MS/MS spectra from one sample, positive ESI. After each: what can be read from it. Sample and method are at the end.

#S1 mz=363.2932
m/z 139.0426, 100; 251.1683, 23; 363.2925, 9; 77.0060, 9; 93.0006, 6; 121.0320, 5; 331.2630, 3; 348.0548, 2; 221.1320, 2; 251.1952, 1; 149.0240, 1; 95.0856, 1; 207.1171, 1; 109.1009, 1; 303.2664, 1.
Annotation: Candidate ion formulas, none certain: C20H43O3S+ 0.41. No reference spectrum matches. Elutes at 681 s.

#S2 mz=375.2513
m/z 375.2520, 100 <precursor>; 312.2265, 5; 133.1018, 3 <C10H13+>; 107.0856, 3 <C8H11+>; 109.1015, 3 <C8H13+>; 81.0702, 3 <C6H9+>; 213.1279, 2; 123.1167, 2 <C9H15+>; 159.1182, 2; 223.1503, 2; 95.0857, 2 <C7H11+>; 123.0808, 2 <C8H11O+>; 119.0858, 2 <C9H11+>; 121.1011, 2 <C9H13+>; 145.1015, 2 <C11H13+>; 79.0546, 2 <C6H7+>; 280.2394, 2; 343.2251, 2 <C20H32NaO3+ (loss of CH4O)>; 173.1331, 2 <C13H17+>; 276.2046, 2; 326.2392, 2; 237.1655, 2.
Annotation: Ion formula probably C21H36NaO4+. Elutes at 647 s.

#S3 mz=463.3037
m/z 463.3042, 100 <precursor>; 89.0599, 23; 133.0862, 10; 177.1128, 6; 85.1015, 4 <C6H13+>; 87.0443, 3 <C4H7O2+>; 95.0859, 3 <C7H11+>; 102.0677, 3; 349.2722, 2 <C20H38NaO3+ (loss of C5H6O3)>; 80.0548, 2; 111.0420, 2 <C4H8NaO2+>; 171.1168, 2 <C13H15+>; 121.0647, 2 <C8H9O+>; 422.2398, 2; 161.0966, 2 <C11H13O+>; 158.0045, 2; 91.0544, 2 <C7H7+>; 123.0808, 2 <C8H11O+>; 155.0995, 2; 219.1042, 2; 221.1388, 2; 109.1013, 1 <C8H13+>.
Annotation: Tentatively CCCCCCCCCc1ccc(OCCOCCOCCOCCOCCO)cc1 or a related isomer (C25H44O6, [M+Na]+). Another ion of the same compound would help confirm this. Elutes at 645 s.

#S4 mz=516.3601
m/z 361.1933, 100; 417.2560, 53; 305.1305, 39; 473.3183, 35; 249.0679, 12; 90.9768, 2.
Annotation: Candidate ion formulas, none certain: C31H51NO3P+ 0.22. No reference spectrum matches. Elutes at 716 s.

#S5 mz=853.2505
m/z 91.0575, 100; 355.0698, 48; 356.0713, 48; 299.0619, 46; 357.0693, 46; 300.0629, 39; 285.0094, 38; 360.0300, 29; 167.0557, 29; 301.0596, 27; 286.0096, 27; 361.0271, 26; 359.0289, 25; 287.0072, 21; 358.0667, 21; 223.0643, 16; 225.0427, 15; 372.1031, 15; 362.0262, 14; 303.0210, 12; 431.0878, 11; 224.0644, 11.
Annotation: No formula scored well. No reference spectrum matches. Elutes at 707 s.

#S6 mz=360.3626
m/z 360.3632, 100 <precursor>; 91.0544, 39 <C7H7+>; 268.3001, 21 <C18H38N+ (loss of C7H8)>; 134.8267, 1; 106.8745, 1; 109.1400, 1.
Annotation: Tentatively Cetalkonium, CCCCCCCCCCCCCCCC[N+](C)(C)Cc1ccccc1 or a related isomer (C25H46N, [M]+). Class: Benzene and substituted derivatives. Elutes at 752 s.
Structure candidates for C25H46N [M]+, most likely first: Cetalkonium, CCCCCCCCCCCCCCCC[N+](C)(C)Cc1ccccc1, p=0.32; not listed, p=0.68

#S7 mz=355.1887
m/z 355.1890, 100 <precursor>; 308.9009, 10; 107.0858, 9 <C8H11+>; 81.0704, 7 <C6H9+>; 95.0858, 7 <C7H11+>; 119.0854, 7 <C9H11+>; 121.1017, 6 <C9H13+>; 337.2163, 5; 109.1016, 5 <C8H13+>; 221.1337, 5 <C17H17+ (loss of C3H11NaO4)>; 323.1649, 5; 173.1328, 4 <C13H17+ (loss of C7H11NaO4)>; 135.1172, 4 <C10H15+>; 187.1136, 4; 159.1163, 4 <C12H15+ (loss of C8H13NaO4)>; 115.0756, 4 <C6H11O2+>; 142.9392, 4; 235.1497, 4; 189.0921, 4 <C12H13O2+ (loss of C8H15NaO2)>; 295.1700, 4 <C20H23O2+ (loss of H5NaO2)>; 145.1020, 4 <C11H13+>; 319.2433, 3.
Annotation: C20H28NaO4+; most likely C20H28O4 as [M+Na]+. No structure assigned. Elutes at 634 s.

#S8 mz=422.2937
m/z 235.2059, 100; 217.1957, 78 <C16H25+>; 149.0236, 54; 171.1381, 41 <C10H19O2+>; 172.1418, 31; 95.0857, 28 <C7H11+>; 81.0702, 22 <C6H9+>; 267.2319, 22 <C17H31O2+ (loss of C4H13NO3S)>; 133.1013, 22 <C10H13+>; 373.2413, 21 <C20H37O4S+ (loss of CH7NO)>; 121.1014, 20 <C9H13+>; 173.1451, 19; 83.0857, 19 <C6H11+>; 147.1170, 19 <C11H15+>; 97.1014, 18 <C7H13+>; 109.1014, 18 <C8H13+>; 161.1330, 16 <C12H17+>; 89.0601, 16; 127.1116, 16 <C8H15O+>; 135.1173, 15 <C10H15+>; 195.1226, 14 <C8H19O5+>; 151.1486, 13 <C11H19+>.
Annotation: Ion formula probably C21H44NO5S+. Elutes at 669 s.

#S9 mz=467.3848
m/z 210.1857, 100 <C13H24NO+>; 227.2125, 21 <C13H27N2O+>; 95.0856, 7 <C7H11+>; 109.1012, 6 <C8H13+>; 107.0857, 6 <C8H11+>; 119.0858, 5 <C9H11+>; 467.3843, 5 <precursor>; 93.0699, 4; 111.0806, 4; 173.1327, 4; 133.1010, 4; 105.0698, 3; 195.1172, 3; 149.0963, 3; 209.2021, 3; 203.1062, 3; 417.3477, 3; 177.0905, 3; 226.1810, 3; 435.3568, 3; 353.1614, 3; 123.0809, 3.
Annotation: C27H51N2O4+; most likely C27H50N2O4 as [M+H]+. No structure assigned. Elutes at 629 s.

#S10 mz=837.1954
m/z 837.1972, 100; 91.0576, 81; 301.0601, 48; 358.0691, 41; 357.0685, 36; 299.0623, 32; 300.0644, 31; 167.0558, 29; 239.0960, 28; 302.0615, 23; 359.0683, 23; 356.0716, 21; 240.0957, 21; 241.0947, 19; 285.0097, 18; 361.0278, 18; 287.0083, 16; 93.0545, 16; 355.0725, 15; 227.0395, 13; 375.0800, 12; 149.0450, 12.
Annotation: Fragments with one fitting formula: 149.0450 C5H9O5+, 93.0545 C3H9O3+. No formula scored well. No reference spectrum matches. Elutes at 762 s.

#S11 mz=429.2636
m/z 429.2629, 100 <precursor>; 411.2521, 21; 107.0858, 10 <C8H11+>; 95.0858, 10 <C7H11+>; 121.1012, 8 <C9H13+>; 81.0700, 8 <C6H9+>; 119.0859, 8 <C9H11+>; 145.1006, 8 <C11H13+>; 123.1168, 7 <C9H15+>; 397.2360, 7; 83.0857, 6 <C6H11+>; 269.1545, 6 <C18H21O2+ (loss of C8H16O3)>; 211.1496, 6; 379.2267, 6 <C25H31O3+ (loss of CH6O2)>; 109.1016, 5 <C8H13+>; 151.1135, 5; 215.1442, 5 <C15H19O+>; 105.0705, 5 <C8H9+>; 97.1010, 5 <C7H13+>; 93.0700, 5 <C7H9+>; 133.1016, 5 <C10H13+>; 333.2222, 4 <C24H29O+ (loss of C2H8O4)>.
Annotation: Composition C26H37O5+; not identified further. Elutes at 659 s.

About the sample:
Source given for the study: environmental samples
Instrument: Q Exactive
Study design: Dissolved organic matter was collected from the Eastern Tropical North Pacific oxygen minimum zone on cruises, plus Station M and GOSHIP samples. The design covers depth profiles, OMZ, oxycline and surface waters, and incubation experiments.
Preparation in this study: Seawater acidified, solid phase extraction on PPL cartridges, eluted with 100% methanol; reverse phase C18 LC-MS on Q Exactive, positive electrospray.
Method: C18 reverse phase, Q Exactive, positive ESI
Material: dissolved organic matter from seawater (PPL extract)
Extract: solid phase extraction (PPL), methanol
Title: Lab ETNP 2017 and 2018
